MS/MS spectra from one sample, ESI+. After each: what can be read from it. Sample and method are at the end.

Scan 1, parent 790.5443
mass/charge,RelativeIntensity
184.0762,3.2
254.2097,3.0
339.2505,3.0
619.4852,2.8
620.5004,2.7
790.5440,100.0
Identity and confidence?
Ion formula probably C45H77NO8P+. This scan alone may not settle the call. RT 9.1 min.

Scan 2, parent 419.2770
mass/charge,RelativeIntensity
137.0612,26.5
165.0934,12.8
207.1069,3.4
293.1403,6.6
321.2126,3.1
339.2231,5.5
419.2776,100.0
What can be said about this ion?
Likely formula C23H40O5 ([M+Na]+, ion C23H40NaO5+). This ion alone may not settle the call. RT 7.1 min.
Assigned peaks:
  419.2776 C23H40NaO5+ precursor
  293.1403 C14H22NaO5+
  165.0934 C10H13O2+
  137.0612 C8H9O2+

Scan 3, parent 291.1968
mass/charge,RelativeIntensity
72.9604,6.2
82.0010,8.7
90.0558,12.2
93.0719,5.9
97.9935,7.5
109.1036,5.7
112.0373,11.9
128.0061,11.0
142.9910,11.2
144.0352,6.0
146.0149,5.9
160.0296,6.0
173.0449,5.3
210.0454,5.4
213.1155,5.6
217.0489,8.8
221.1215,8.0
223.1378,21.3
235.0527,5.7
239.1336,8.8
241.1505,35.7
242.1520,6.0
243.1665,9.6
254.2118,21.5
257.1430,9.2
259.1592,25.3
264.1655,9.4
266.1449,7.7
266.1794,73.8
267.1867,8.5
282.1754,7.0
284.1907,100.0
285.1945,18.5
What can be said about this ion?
Fragments with one fitting formula: 93.0719 C7H9+, 90.0558 C3H8NO2+. RT 6.3 min.

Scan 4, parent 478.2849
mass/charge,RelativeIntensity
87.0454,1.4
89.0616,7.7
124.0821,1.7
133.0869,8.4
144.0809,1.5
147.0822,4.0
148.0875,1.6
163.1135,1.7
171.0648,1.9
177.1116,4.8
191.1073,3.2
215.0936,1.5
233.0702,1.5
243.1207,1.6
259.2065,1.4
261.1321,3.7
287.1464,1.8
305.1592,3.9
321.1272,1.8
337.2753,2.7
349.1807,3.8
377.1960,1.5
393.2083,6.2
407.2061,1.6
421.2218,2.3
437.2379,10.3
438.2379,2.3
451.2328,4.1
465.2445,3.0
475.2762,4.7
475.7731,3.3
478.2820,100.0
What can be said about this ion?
Fragments with one fitting formula: 89.0616 C4H9O2+, 87.0454 C4H7O2+. Commonly read as 89.0616 (polyethylene glycol unit), though other structures fit. RT 6.2 min.

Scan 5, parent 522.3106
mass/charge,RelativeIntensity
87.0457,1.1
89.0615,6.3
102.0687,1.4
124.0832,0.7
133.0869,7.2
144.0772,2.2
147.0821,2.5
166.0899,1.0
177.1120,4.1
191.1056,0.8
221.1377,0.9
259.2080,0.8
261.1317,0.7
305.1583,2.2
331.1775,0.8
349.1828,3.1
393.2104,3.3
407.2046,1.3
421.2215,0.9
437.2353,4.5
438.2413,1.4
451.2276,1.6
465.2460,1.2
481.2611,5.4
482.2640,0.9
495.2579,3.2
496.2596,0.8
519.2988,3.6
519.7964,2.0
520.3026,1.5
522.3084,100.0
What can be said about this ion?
Fragments with one fitting formula: 89.0615 C4H9O2+, 87.0457 C4H7O2+. Commonly read as 89.0615 (polyethylene glycol unit), though other structures fit. RT 6.2 min.

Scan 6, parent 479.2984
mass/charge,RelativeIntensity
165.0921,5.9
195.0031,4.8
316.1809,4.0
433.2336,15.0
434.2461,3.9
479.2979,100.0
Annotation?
Ion formula C25H44NaO7+; adduct and structure open. This ion alone may not settle the call. RT 6.5 min.

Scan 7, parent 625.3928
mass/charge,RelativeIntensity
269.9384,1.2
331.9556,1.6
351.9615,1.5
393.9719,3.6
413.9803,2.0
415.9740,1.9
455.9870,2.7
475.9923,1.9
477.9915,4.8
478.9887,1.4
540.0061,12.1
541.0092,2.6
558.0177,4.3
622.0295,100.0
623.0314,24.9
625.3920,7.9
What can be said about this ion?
Ion formula C32H58NaO10+; adduct and structure open. This ion alone may not settle the call. Some main peaks are unassigned, so the spectrum may be mixed. RT 6.8 min.

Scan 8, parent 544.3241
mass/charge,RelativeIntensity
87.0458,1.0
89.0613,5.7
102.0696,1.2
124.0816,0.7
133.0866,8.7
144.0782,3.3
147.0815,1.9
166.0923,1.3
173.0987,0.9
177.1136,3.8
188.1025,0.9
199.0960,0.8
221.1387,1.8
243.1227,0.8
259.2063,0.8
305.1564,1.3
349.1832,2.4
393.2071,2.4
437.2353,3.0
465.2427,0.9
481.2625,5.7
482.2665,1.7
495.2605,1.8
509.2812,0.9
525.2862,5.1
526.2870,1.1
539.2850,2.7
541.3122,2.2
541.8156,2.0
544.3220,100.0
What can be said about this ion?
Fragments with one fitting formula: 89.0613 C4H9O2+, 87.0458 C4H7O2+. Commonly read as 89.0613 (polyethylene glycol unit), though other structures fit. RT 6.2 min.

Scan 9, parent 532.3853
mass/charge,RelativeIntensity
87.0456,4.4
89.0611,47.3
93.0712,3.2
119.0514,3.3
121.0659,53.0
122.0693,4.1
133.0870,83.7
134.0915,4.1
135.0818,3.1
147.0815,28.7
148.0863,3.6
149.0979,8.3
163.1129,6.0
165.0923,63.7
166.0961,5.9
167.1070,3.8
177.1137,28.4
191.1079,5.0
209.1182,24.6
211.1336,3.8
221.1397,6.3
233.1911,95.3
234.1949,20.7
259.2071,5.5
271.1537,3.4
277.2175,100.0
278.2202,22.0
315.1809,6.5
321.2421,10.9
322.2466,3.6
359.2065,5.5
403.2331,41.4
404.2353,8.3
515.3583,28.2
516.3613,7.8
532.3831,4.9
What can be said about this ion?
[M+NH4]+ of C28H50O8, probably CC(C)(C)CC(C)(C)c1ccc(OCCOCCOCCOCCOCCOCCOCCO)cc1. Class: Benzene and substituted derivatives. RT 6.7 min.
Assigned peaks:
  532.3831 C28H54NO8+ precursor
  515.3583 C28H51O8+ (loss of NH3)
  403.2331 C20H35O8+ (piece *c1ccc(OCCOCCOCCOCCOCCOCCOCCO)cc1)
  359.2065 C18H31O7+
  315.1809 C16H27O6+
  277.2175 C18H29O2+ (piece *CCOCCOc1ccc(C(C)(C)CC(C)(C)C)cc1)
  259.2071 C18H27O+
  233.1911 C16H25O+ (piece *CCOc1ccc(C(C)(C)CC(C)(C)C)cc1)
  209.1182 C12H17O3+
  191.1079 C12H15O2+
  165.0923 C10H13O2+
  163.1129 C11H15O+
  149.0979 C10H13O+
  147.0815 C10H11O+
  121.0659 C8H9O+
  87.0456 C4H7O2+
Possible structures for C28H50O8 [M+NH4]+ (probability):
  CC(C)(C)CC(C)(C)c1ccc(OCCOCCOCCOCCOCCOCCOCCO)cc1 (0.76)
  other (0.24)

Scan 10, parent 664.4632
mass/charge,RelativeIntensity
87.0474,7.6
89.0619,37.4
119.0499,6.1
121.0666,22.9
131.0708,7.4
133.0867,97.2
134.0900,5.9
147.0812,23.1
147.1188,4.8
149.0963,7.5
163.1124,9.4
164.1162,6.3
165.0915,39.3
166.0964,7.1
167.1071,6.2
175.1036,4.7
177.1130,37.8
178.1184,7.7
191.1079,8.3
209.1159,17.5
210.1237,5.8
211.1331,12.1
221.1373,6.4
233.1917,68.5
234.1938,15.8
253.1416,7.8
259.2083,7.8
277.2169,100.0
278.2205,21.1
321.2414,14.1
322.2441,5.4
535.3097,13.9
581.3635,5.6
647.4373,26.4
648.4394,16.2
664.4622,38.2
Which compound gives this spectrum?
[M+NH4]+ of C34H62O11; best candidate, uncertain: Oxtoxynol-10, CC(C)(C)CC(C)(C)c1ccc(OCCOCCOCCOCCOCCOCCOCCOCCOCCOCCO)cc1. Class: Benzene and substituted derivatives. RT 6.8 min.
Assigned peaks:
  664.4622 C34H66NO11+ precursor
  648.4394 C33H62NO11+ (loss of CH4)
  647.4373 C34H63O11+ (loss of NH3)
  277.2169 C18H29O2+
  259.2083 C18H27O+
  233.1917 C16H25O+
  211.1331 C12H19O3+
  191.1079 C12H15O2+
  177.1130 C8H17O4+
  167.1071 C10H15O2+
  165.0915 C10H13O2+
  163.1124 C11H15O+
  149.0963 C10H13O+
  147.1188 C11H15+
  147.0812 C10H11O+
  133.0867 C6H13O3+
  131.0708 C6H11O3+
  121.0666 C8H9O+
  119.0499 C8H7O+
  89.0619 C4H9O2+
Possible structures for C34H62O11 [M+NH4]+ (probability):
  Oxtoxynol-10, CC(C)(C)CC(C)(C)c1ccc(OCCOCCOCCOCCOCCOCCOCCOCCOCCOCCO)cc1 (0.57)
  CCCCCCCCc1ccc(OCCOCCOCCOCCOCCOCCOCCOCCOCCOCCO)cc1 (0.10)
  CCCCCC(C)(C)c1ccc(OCCOCCOCCOCCOCCOCCOCCOCCOCCOCCO)cc1 (0.04)
  other (0.29)

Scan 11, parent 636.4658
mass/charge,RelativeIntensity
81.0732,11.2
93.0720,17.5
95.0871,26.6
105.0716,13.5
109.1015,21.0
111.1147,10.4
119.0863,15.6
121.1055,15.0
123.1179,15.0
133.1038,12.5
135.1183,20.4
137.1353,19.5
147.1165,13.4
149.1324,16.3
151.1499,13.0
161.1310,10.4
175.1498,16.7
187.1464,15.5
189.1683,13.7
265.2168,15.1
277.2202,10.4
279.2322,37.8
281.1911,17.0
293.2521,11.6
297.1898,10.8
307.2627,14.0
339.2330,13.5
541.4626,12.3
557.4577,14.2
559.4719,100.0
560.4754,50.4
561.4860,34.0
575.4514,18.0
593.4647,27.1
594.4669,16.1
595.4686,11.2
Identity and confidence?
Mass differences fit HNCO to 593.4647. Fragments with one fitting formula: 151.1499 C11H19+, 135.1183 C10H15+, 123.1179 C9H15+, 95.0871 C7H11+, 93.0720 C7H9+. RT 7.4 min.

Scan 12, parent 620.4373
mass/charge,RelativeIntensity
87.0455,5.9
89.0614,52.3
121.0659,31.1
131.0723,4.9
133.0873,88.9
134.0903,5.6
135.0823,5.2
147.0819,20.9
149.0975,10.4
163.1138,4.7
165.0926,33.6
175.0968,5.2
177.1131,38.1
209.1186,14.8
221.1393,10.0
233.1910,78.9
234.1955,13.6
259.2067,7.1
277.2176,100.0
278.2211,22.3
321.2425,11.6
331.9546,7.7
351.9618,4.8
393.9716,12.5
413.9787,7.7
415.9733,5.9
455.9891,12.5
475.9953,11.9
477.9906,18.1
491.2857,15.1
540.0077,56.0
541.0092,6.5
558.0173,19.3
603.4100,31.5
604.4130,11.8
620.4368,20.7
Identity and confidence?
Tentatively CCCCCCCCc1ccc(OCCOCCOCCOCCOCCOCCOCCOCCOCCO)cc1 or a related isomer (C32H58O10, [M+NH4]+). RT 6.7 min.
Assigned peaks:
  620.4368 C32H62NO10+ precursor
  603.4100 C32H59O10+ (loss of NH3)
  491.2857 C24H43O10+
  321.2425 C20H33O3+
  277.2176 C18H29O2+
  259.2067 C18H27O+
  233.1910 C16H25O+
  221.1393 C10H21O5+
  209.1186 C12H17O3+
  177.1131 C8H17O4+
  175.0968 C8H15O4+
  165.0926 C10H13O2+
  163.1138 C11H15O+
  149.0975 C10H13O+
  147.0819 C10H11O+
  135.0823 C9H11O+
  133.0873 C6H13O3+
  131.0723 C6H11O3+
  121.0659 C8H9O+
  89.0614 C4H9O2+
  87.0455 C4H7O2+
Possible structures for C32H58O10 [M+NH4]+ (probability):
  Igepal CA, CC(C)(C)CC(C)(C)c1ccc(OCCOCCOCCOCCOCCOCCOCCOCCOCCO)cc1 (0.30)
  CCCCCCCCc1ccc(OCCOCCOCCOCCOCCOCCOCCOCCOCCO)cc1 (0.13)
  CC(C)CCCCCc1ccc(OCCOCCOCCOCCOCCOCCOCCOCCOCCO)cc1 (0.04)
  other (0.53)

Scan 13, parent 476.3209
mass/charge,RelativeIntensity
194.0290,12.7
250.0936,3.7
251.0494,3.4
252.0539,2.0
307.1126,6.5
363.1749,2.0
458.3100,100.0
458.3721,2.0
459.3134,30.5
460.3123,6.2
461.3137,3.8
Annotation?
Ion formula probably C28H46NO3S+. RT 8.7 min.
Assigned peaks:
  458.3100 C28H44NO2S+ (loss of H2O)
  194.0290 C9H8NO2S+

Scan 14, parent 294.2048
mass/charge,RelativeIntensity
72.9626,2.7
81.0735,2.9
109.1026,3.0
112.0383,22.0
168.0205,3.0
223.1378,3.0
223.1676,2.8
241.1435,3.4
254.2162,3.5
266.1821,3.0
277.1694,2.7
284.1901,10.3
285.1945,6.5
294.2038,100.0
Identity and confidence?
Likely N-Dodecanoyl-N-methylglycine, CCCCCCCCCCCC(=O)N(C)CC(=O)O or a close isomer (C15H29NO3, [M+Na]+). RT 6.3 min.

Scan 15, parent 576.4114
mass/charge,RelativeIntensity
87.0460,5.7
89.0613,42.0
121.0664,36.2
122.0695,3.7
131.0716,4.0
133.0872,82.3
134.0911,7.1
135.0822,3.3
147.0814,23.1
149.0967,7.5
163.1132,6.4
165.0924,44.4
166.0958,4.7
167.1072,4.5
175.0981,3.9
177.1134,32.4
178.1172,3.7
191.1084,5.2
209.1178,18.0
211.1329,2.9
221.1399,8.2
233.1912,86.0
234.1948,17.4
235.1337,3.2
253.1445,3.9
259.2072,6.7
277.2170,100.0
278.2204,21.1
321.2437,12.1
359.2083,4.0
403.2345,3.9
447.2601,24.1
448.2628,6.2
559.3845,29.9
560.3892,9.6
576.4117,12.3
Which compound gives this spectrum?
[M+NH4]+ of C30H54O9; best candidate, uncertain: Anapoe-X-114, CC(C)(C)CC(C)(C)c1ccc(OCCOCCOCCOCCOCCOCCOCCOCCO)cc1. RT 6.7 min.
Assigned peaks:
  576.4117 C30H58NO9+ precursor
  559.3845 C30H55O9+ (loss of NH3)
  447.2601 C22H39O9+
  277.2170 C18H29O2+
  259.2072 C18H27O+
  233.1912 C16H25O+
  221.1399 C10H21O5+
  209.1178 C12H17O3+
  191.1084 C12H15O2+
  177.1134 C8H17O4+
  167.1072 C10H15O2+
  165.0924 C10H13O2+
  163.1132 C11H15O+
  149.0967 C10H13O+
  147.0814 C10H11O+
  133.0872 C6H13O3+
  121.0664 C8H9O+
  89.0613 C4H9O2+
  87.0460 C4H7O2+
Possible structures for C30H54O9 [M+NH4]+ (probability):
  Anapoe-X-114, CC(C)(C)CC(C)(C)c1ccc(OCCOCCOCCOCCOCCOCCOCCOCCO)cc1 (0.59)
  other (0.41)

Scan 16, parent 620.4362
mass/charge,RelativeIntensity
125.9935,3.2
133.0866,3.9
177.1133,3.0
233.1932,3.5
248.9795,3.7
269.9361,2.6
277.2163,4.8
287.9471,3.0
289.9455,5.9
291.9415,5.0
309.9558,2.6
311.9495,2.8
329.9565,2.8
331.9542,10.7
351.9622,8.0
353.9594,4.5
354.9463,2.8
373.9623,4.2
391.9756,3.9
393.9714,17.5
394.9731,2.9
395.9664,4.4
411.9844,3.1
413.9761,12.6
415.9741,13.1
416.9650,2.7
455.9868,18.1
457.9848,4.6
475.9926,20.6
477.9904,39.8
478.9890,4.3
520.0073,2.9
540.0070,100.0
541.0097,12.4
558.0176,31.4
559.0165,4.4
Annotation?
Ion formula C32H62NO10+; adduct and structure open. This scan alone may not settle the call. Some main peaks are unassigned, so the spectrum may be mixed. RT 6.8 min.

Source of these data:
Organism: Homo sapiens
Acquired on: maXis
Preparation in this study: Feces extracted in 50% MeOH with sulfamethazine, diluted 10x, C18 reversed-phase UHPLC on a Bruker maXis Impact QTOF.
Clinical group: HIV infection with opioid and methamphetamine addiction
Material: feces
Treatment: with buffer
Method: C18 RP-UHPLC, Bruker maXis Impact
Extract: 50% methanol
Data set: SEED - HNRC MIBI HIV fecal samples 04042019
Tags: CMI, SEED, HIV, fecal, Human
